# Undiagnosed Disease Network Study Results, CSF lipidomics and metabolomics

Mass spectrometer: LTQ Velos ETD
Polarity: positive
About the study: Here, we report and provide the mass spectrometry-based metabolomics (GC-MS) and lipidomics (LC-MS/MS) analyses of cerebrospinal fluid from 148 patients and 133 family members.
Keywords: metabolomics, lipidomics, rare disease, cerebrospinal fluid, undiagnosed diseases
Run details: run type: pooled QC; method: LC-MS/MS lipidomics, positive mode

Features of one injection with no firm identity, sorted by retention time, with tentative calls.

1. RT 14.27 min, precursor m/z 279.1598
**intense, above 50% of base peak** 149.024 [C8H5O3+]
**faint, below 10%** 279.158 [C16H23O4+ (precursor)]
Ion C16H23O4+, likely [M+H]+ of C16H22O4; structure open.
Structure candidates for C16H22O4 [M+H]+, most likely first: Diisobutyl phthalate, CC(C)COC(=O)c1ccccc1C(=O)OCC(C)C: 0.30; Octyl hydrogen phthalate, CCCCCCCCOC(=O)c1ccccc1C(=O)O: 0.05; Dibutyl phthalate, CCCCOC(=O)c1ccccc1C(=O)OCCCC: 0.05; not listed: 0.60

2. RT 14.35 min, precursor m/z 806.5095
**intense, above 50% of base peak** 806.510 [C48H69N3NaO6+ (precursor)]
**moderate, 10-50%** 370.175, 588.343
**faint, below 10%** 152.007 [C3H3N3NaO3+], 219.175 [C15H23O+], 241.157
Tentatively CC(C)Cc1cc(Cn2c(=O)n(Cc3cc(CC(C)C)c(O)c(C(C)(C)C)c3)c(=O)n(Cc3cc(CC(C)C)c(O)c(C(C)(C)C)c3)c2=O)cc(C(C)(C)C)c1O or a related isomer (C48H69N3O6, [M+Na]+).
Structure candidates for C48H69N3O6 [M+Na]+, most likely first: Irganox 3114, CC(C)(C)c1cc(Cn2c(=O)n(Cc3cc(C(C)(C)C)c(O)c(C(C)(C)C)c3)c(=O)n(Cc3cc(C(C)(C)C)c(O)c(C(C)(C)C)c3)c2=O)cc(C(C)(C)C)c1O: 0.30; CC(C)Cc1cc(Cn2c(=O)n(Cc3cc(CC(C)C)c(O)c(C(C)(C)C)c3)c(=O)n(Cc3cc(CC(C)C)c(O)c(C(C)(C)C)c3)c2=O)cc(C(C)(C)C)c1O: 0.03; not listed: 0.67

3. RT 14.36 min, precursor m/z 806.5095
**intense, above 50% of base peak** 588.325 [C36H43N3NaO3+]
**moderate, 10-50%** 370.143
**faint, below 10%** 241.200
Ion C48H69N3NaO6+, likely [M+Na]+ of C48H69N3O6; structure open. A better scan would help confirm this.
Structure candidates for C48H69N3O6 [M+Na]+, most likely first: Irganox 3114, CC(C)(C)c1cc(Cn2c(=O)n(Cc3cc(C(C)(C)C)c(O)c(C(C)(C)C)c3)c(=O)n(Cc3cc(C(C)(C)C)c(O)c(C(C)(C)C)c3)c2=O)cc(C(C)(C)C)c1O: 0.30; not listed: 0.70

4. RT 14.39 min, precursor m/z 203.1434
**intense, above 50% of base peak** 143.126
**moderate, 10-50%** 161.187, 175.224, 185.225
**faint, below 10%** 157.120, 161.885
Tentative composition C14H19O+. A better scan would help confirm this. Some main peaks are unassigned, so the spectrum may be mixed.

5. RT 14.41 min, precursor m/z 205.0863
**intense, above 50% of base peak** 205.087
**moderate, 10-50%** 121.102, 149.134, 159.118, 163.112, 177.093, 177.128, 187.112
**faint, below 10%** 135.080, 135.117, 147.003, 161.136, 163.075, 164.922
Tentative composition C12H13O3+. A better scan would help confirm this.

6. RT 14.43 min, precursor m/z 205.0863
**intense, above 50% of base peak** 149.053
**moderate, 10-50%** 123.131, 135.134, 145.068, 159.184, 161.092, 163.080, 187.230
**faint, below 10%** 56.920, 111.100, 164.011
Composition C12H13O3+; not identified further. A better scan would help confirm this. Some main peaks are unassigned, so the spectrum may be mixed.

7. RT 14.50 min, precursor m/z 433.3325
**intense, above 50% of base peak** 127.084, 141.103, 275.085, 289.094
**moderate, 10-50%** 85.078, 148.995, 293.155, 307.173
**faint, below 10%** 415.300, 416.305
Tentative composition C27H45O4+. A better scan would help confirm this. Some main peaks are unassigned, so the spectrum may be mixed.

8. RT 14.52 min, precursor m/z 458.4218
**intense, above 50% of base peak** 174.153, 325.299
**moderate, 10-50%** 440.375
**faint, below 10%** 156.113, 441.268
Tentative composition C27H56NO4+. A better scan would help confirm this.

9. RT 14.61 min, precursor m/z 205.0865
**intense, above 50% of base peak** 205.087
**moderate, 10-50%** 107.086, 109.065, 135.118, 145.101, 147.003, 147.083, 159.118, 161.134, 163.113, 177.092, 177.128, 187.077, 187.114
Tentative composition C12H13O3+. A better scan would help confirm this.

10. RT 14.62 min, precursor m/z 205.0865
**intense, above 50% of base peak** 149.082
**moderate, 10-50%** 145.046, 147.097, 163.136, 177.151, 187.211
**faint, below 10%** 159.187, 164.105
Tentative composition C12H13O3+. A better scan would help confirm this. Some main peaks are unassigned, so the spectrum may be mixed.

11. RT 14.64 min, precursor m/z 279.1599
**intense, above 50% of base peak** 149.024 [C8H5O3+]
**faint, below 10%** 279.158 [C16H23O4+ (precursor)]
Tentatively Dibutyl phthalate, CCCCOC(=O)c1ccccc1C(=O)OCCCC or a related isomer (C16H22O4, [M+H]+). Likely class: Benzene and substituted derivatives.
Structure candidates for C16H22O4 [M+H]+, most likely first: Dibutyl phthalate, CCCCOC(=O)c1ccccc1C(=O)OCCCC: 0.52; Diisobutyl phthalate, CC(C)COC(=O)c1ccccc1C(=O)OCC(C)C: 0.07; MEHP, CCCCC(CC)COC(=O)c1ccccc1C(=O)O: 0.05; not listed: 0.36

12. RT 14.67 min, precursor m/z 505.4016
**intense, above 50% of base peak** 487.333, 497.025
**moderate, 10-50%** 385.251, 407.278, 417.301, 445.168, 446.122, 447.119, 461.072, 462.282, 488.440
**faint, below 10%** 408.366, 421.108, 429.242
Tentative composition C30H53N2O4+. A better scan would help confirm this. Some main peaks are unassigned, so the spectrum may be mixed.

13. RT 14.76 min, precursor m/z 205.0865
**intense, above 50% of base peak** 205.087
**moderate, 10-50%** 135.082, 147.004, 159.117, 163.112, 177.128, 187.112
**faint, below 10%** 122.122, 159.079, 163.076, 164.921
Tentative composition C12H13O3+. A better scan would help confirm this.

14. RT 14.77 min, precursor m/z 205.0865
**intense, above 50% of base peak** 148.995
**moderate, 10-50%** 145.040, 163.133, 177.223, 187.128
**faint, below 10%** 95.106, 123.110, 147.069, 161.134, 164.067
Tentative composition C12H13O3+. A better scan would help confirm this. Some main peaks are unassigned, so the spectrum may be mixed.

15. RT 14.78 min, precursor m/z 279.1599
**intense, above 50% of base peak** 149.024 [C8H5O3+]
Ion C16H23O4+, likely [M+H]+ of C16H22O4; structure open.
Structure candidates for C16H22O4 [M+H]+, most likely first: Diisobutyl phthalate, CC(C)COC(=O)c1ccccc1C(=O)OCC(C)C: 0.30; Dibutyl phthalate, CCCCOC(=O)c1ccccc1C(=O)OCCCC: 0.05; Octyl hydrogen phthalate, CCCCCCCCOC(=O)c1ccccc1C(=O)O: 0.05; not listed: 0.60
